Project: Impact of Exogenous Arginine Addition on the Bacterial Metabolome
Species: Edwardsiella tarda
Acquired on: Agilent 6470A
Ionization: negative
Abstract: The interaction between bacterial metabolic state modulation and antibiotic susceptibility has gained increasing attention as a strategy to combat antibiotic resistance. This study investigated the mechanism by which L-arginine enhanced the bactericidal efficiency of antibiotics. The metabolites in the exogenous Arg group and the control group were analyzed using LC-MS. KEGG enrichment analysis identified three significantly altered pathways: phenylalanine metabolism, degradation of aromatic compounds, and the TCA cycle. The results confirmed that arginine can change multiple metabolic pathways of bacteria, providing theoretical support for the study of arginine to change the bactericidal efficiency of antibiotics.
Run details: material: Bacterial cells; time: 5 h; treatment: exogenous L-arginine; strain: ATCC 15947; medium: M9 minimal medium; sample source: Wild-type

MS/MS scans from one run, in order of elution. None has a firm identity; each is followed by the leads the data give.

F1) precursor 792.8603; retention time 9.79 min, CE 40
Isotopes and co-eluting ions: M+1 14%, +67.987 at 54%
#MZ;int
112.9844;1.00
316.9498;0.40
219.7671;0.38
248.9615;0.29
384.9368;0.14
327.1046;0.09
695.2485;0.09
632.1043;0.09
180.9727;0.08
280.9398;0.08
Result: Likely salt cluster ion: C12H8O20F6Na9-.

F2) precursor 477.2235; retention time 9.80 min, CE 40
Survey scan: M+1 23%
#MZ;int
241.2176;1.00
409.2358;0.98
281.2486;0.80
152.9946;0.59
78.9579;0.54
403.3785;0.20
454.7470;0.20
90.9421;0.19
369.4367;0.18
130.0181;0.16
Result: Tentatively the lipid LPG 14:0 (C20H41O9P, [M+Na-2H]-). This ion alone may not settle the call.
Annotated peaks: m/z 281.2486 C18H33O2-; m/z 241.2176 C15H29O2-; m/z 78.9579 O3P-

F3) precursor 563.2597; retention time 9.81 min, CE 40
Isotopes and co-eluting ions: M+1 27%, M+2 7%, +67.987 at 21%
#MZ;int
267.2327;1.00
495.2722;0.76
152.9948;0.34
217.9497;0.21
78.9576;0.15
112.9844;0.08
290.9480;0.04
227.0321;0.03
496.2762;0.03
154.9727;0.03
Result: Likely the lipid LPG 17:1 (C23H45O9P, [M-H+HCOONa]-). This ion alone may not settle the call.
Annotated peaks: m/z 267.2327 C17H31O2-; m/z 112.9844 C2H2NaO4-; m/z 78.9576 O3P-

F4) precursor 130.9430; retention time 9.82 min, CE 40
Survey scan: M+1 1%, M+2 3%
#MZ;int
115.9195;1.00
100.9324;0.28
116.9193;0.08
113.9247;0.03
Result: Likely inorganic or metal-containing ion.

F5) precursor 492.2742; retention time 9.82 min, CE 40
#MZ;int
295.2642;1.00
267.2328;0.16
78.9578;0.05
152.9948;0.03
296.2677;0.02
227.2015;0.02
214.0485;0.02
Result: Best ion formula, uncertain: C23H43NO8P-. The spectrum may be mixed.
Structure candidates for C23H44NO8P [M-H]-, most likely first: CCCCCCC=CCCCCCCCC(=O)NCCOP(=O)(O)OCC(O)COC(C)=O: 0.07; CCCCC=CCCCCCCCC(=O)NCCOP(=O)(O)OCC(O)COC(=O)CCC: 0.03; CCCCCCCCC=CCCCCCCCC(=O)OCCOP(=O)(O)OCC(N)C(=O)O: 0.03; none of these: 0.87
Annotated peaks: m/z 295.2642 C19H35O2-; m/z 267.2328 C17H31O2-; m/z 78.9578 O3P-

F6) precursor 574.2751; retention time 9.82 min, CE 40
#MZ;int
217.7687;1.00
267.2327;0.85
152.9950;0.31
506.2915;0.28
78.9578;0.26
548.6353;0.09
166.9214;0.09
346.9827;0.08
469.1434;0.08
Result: Best ion formula, uncertain: C27H45NO10P-. This ion alone may not settle the call. The spectrum may be mixed.
Annotated peaks: m/z 267.2327 C17H31O2-; m/z 152.9950 C3H6O5P-; m/z 78.9578 O3P-

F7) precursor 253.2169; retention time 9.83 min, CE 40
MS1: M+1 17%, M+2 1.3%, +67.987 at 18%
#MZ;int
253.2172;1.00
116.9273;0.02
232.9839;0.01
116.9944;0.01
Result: Best ion formula, uncertain: C16H29O2-. A better scan would help confirm this.

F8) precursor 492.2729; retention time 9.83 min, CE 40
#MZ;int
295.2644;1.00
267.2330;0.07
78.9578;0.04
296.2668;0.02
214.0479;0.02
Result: Best ion formula, uncertain: C23H43NO8P-. The spectrum may be mixed.
Structure candidates for C23H44NO8P [M-H]-, most likely first: CCCCCCC=CCCCCCCCC(=O)NCCOP(=O)(O)OCC(O)COC(C)=O: 0.07; CCCCC=CCCCCCCCC(=O)NCCOP(=O)(O)OCC(O)COC(=O)CCC: 0.03; CCCCCCCCC=CCCCCCCCC(=O)OCCOP(=O)(O)OCC(N)C(=O)O: 0.03; none of these: 0.87
Annotated peaks: m/z 295.2644 C19H35O2-; m/z 267.2330 C17H31O2-; m/z 78.9578 O3P-

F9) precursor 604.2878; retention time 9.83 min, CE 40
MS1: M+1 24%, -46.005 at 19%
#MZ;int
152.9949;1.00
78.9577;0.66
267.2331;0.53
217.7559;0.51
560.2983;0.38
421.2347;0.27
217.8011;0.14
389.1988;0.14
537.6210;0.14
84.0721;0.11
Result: Best ion formula, uncertain: C28H47NO11P-. Class: Glycerophospholipids.
Annotated peaks: m/z 560.2983 C27H47NO9P- (CO2 lost); m/z 267.2331 C17H31O2-; m/z 152.9949 C3H6O5P-; m/z 78.9577 O3P-

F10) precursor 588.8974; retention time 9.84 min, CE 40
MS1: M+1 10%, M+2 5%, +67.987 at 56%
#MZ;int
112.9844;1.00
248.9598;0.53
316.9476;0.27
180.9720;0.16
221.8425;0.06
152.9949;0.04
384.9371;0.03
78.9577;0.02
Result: Likely inorganic or metal-containing ion.

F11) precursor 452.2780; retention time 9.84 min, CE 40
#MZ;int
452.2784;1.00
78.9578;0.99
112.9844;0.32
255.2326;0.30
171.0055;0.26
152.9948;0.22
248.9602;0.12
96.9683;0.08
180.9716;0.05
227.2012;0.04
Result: [M-H]- of C21H44NO7P; probably GPNAE 16:0, CCCCCCCCCCCCCCCC(=O)NCCOP(=O)(O)OCC(O)CO or a near isomer. Class: Glycerophospholipids. The spectrum may be mixed.
Structure candidates for C21H44NO7P [M-H]-, most likely first: GPNAE 16:0, CCCCCCCCCCCCCCCC(=O)NCCOP(=O)(O)OCC(O)CO: 0.76; CCCCCCCCCCCCCCCC(=O)C(CN)OP(=O)(O)OCC(O)CO: 0.09; none of these: 0.15
Annotated peaks: m/z 452.2784 precursor; m/z 255.2326 C16H31O2-; m/z 171.0055 C3H8O6P-; m/z 152.9948 C3H6O5P-; m/z 96.9683 H2O4P-; m/z 78.9578 O3P-

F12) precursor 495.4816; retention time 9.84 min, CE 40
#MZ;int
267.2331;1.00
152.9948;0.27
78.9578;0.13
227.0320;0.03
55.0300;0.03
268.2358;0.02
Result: Ranked ion formulas (unconfirmed): C32H63O3- (35% of fragment height). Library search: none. The spectrum may be mixed.

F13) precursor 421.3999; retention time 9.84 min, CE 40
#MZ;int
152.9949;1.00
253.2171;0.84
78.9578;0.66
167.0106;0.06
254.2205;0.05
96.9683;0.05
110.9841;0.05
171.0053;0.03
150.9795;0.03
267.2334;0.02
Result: Best ion formula, uncertain: C28H53O2-. A better scan would help confirm this. Some main peaks are unassigned, so the spectrum may be mixed. The spectrum may be mixed.

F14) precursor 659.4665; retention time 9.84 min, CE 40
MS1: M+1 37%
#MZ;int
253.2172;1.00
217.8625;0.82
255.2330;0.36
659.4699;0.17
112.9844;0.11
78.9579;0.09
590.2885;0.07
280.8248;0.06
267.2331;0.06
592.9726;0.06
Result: Ion C36H68O8P-, likely [M-H]- of C36H69O8P; structure open.
Structure candidates for C36H69O8P [M-H]-, most likely first: CCCCC=CCCCCCCCCCC(=O)OC(COC(=O)CCCCCCCCCCCCCCC)COP(=O)(O)OC: 0.43; CCCCCCC=CCCCCCCCC(=O)OC(COC(=O)CCCCCCCCCCCCCCC)COP(=O)(O)OC: 0.08; CCCCCCC=CCCCCCCCC(=O)OC(COC(=O)CCCCCCCCCCCCCC)COP(=O)(O)OCC: 0.06; none of these: 0.43
Annotated peaks: m/z 659.4699 precursor; m/z 267.2331 C17H31O2-; m/z 255.2330 C16H31O2-; m/z 253.2172 C16H29O2-; m/z 78.9579 O3P-

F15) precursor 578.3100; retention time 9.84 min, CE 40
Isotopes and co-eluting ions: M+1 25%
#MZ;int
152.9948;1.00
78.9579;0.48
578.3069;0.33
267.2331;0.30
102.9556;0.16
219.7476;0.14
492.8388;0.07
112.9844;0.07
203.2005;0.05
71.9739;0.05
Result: Ion C27H49NO10P-, likely [M-H]- of C27H50NO10P; structure open. Class: Glycerophospholipids.
Structure candidates for C27H50NO10P [M-H]-, most likely first: CCCCCCCC=CCCCCCCCC(=O)OCC(O)COP(=O)(O)OCC(NC(=O)CCC)C(=O)O: 0.16; none of these: 0.84
Annotated peaks: m/z 578.3069 precursor; m/z 267.2331 C17H31O2-; m/z 203.2005 C12H27O2-; m/z 152.9948 C3H6O5P-; m/z 78.9579 O3P-

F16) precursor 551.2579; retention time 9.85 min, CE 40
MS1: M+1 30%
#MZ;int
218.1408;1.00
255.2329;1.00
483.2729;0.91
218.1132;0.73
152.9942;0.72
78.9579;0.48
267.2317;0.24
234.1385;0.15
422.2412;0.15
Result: Best ion formula, uncertain: C23H45NaO11P-. This ion alone may not settle the call.
Annotated peaks: m/z 255.2329 C16H31O2-; m/z 78.9579 O3P-

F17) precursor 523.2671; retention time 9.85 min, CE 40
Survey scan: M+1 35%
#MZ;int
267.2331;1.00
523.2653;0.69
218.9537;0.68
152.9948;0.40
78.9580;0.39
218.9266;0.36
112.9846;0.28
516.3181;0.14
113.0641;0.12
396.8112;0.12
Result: Best ion formula, uncertain: C24H44O10P-.
Annotated peaks: m/z 523.2653 precursor; m/z 267.2331 C17H31O2-; m/z 218.9537 C2H4O10P-; m/z 152.9948 C3H6O5P-; m/z 78.9580 O3P-

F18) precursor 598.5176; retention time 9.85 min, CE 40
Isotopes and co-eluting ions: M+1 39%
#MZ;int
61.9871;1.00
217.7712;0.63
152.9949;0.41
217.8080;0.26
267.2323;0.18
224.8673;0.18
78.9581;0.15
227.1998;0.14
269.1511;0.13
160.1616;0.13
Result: Likely inorganic or metal-containing ion. A better scan would help confirm this.

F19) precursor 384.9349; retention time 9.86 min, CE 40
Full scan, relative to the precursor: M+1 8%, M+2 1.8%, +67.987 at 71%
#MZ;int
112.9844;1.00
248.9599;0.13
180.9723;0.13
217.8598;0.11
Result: Likely salt cluster ion: C6O6F9Na2-.

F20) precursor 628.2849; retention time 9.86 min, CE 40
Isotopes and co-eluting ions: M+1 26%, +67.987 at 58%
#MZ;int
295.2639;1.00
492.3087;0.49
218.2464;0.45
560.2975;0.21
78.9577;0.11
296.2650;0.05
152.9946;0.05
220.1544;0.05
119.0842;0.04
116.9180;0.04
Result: Best ion formula, uncertain: C28H48NNaO11P-. This ion alone may not settle the call.
Annotated peaks: m/z 295.2639 C19H35O2-; m/z 220.1544 C10H22NO4-; m/z 78.9577 O3P-

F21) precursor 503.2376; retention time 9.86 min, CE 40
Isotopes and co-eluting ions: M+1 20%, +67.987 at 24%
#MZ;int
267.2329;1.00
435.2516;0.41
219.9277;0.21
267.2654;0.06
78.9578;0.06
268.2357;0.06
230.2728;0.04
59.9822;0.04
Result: Likely the lipid LPA 18:1 (C21H41O7P, [M-H+HCOONa]-). This ion alone may not settle the call.
Annotated peaks: m/z 267.2329 C17H31O2-; m/z 78.9578 O3P-

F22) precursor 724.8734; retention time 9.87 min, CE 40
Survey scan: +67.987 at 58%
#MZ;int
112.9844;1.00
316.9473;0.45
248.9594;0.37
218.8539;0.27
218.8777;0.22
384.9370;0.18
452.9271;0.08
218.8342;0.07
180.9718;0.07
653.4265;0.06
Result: Likely salt cluster ion: C11H7O18F6Na8-.

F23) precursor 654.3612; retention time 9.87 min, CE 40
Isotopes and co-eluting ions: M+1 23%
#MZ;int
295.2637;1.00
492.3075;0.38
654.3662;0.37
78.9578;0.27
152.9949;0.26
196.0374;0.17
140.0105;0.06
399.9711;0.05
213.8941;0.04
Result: Mass differences fit C6H10O5 to 492.3075. Ranked ion formulas (unconfirmed): C30H57NO12P- (89% of fragment height). Top candidate: [M-H]- of C30H58NO12P. Under C30H57NO12P-: assigned ions: 492.3075 C24H47NO7P-, 295.2637 C19H35O2-, 196.0374 C5H11NO5P-, 152.9949 C3H6O5P-, 140.0105 C2H7NO4P-, 78.9578 O3P-. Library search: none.

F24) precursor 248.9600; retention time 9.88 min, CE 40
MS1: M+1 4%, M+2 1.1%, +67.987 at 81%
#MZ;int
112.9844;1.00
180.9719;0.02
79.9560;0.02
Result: Likely salt cluster ion: C4O4F6Na-.

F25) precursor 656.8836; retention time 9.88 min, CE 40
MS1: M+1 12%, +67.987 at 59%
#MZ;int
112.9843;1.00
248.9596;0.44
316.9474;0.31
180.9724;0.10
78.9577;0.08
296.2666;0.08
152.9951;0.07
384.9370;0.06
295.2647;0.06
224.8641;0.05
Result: Likely inorganic or metal-containing ion.

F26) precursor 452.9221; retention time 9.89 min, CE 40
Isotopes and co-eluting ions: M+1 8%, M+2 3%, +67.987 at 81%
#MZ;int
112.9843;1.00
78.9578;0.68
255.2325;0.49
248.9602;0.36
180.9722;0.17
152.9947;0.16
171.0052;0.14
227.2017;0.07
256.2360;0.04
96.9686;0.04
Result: Likely inorganic or metal-containing ion.

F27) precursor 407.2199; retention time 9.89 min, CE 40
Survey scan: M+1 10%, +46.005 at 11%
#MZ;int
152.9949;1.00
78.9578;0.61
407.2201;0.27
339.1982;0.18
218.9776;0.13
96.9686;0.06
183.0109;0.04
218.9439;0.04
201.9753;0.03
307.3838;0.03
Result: Tentatively the lipid LPA 16:1 (C19H37O7P, [M-H]-).
Annotated peaks: m/z 407.2201 precursor; m/z 152.9949 C3H6O5P-; m/z 96.9686 H2O4P-; m/z 78.9578 O3P-

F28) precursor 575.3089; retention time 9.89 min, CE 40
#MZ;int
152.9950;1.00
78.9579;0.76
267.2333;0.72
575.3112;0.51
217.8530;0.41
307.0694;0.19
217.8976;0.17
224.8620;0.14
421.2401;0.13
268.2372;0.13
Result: Best ion formula, uncertain: C27H48N2O9P-.
Annotated peaks: m/z 575.3112 precursor; m/z 267.2333 C17H31O2-; m/z 78.9579 O3P-

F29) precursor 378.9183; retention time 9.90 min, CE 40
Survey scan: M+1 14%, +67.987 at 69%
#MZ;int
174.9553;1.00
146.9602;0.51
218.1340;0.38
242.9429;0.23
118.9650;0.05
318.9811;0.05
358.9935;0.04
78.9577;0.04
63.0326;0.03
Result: Likely inorganic or metal-containing ion.

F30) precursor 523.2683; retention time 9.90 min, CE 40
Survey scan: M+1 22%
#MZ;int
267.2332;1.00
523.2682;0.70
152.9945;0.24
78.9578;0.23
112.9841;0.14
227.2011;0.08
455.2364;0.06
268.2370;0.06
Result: Best ion formula, uncertain: C24H44O10P-.
Annotated peaks: m/z 523.2682 precursor; m/z 455.2364 C20H40O9P- (C4H4O lost); m/z 267.2332 C17H31O2-; m/z 227.2011 C14H27O2-; m/z 152.9945 C3H6O5P-; m/z 78.9578 O3P-
